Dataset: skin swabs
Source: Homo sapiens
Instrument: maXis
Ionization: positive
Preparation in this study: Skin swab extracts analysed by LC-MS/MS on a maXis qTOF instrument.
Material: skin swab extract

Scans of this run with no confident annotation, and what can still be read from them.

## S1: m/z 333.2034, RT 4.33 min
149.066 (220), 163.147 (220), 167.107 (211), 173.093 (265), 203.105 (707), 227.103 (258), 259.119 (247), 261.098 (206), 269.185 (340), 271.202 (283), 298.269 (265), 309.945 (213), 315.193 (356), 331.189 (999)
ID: Ion formula probably C20H29O4+.

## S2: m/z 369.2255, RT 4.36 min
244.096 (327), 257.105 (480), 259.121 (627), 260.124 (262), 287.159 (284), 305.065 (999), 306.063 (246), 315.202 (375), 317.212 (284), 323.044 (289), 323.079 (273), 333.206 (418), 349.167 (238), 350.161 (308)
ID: Ion formula probably C20H33O6+. This ion alone may not settle the call. Some main peaks are unassigned, so the spectrum may be mixed.

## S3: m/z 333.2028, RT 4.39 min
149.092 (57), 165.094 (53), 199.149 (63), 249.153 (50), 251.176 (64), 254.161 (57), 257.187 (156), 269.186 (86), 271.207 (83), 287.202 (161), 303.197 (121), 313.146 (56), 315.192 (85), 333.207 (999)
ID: Ion formula probably C20H29O4+. This scan alone may not settle the call.
